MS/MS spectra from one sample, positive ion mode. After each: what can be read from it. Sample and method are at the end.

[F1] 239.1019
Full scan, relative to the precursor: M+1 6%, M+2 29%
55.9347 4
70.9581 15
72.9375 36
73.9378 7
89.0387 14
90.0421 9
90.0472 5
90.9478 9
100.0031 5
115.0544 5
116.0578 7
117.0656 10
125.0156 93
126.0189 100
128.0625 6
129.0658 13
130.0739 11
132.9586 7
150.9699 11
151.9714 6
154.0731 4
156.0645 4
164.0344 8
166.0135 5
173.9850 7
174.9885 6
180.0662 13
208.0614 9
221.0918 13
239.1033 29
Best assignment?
Composition C13H17ClNO+; not identified further. What was isolated is the M+1 isotope of that ion. RT 1383 s. Collision energy 53.

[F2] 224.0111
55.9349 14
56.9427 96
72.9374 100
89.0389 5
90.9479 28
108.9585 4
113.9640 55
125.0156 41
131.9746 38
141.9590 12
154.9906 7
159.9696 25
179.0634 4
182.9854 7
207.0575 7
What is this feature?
Likely iron adduct ion: FeC7H10N3O2+. Confidence 0.87. The spectrum may be mixed. RT 1383 s. Collision energy 53.

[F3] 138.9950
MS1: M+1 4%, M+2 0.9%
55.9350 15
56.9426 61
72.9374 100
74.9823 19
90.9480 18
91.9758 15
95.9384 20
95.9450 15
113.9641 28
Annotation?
Likely iron adduct ion: FeC4H7N2+. Confidence 0.88. RT 1384 s. Collision energy 53.

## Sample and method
Source: Rattus norvegicus
Mass spectrometer: Thermo Q Exactive Orbitrap
Health: control (group housed)
Time: 3 weeks treatment
Material: serum
Treatment: vehicle (saline)
Run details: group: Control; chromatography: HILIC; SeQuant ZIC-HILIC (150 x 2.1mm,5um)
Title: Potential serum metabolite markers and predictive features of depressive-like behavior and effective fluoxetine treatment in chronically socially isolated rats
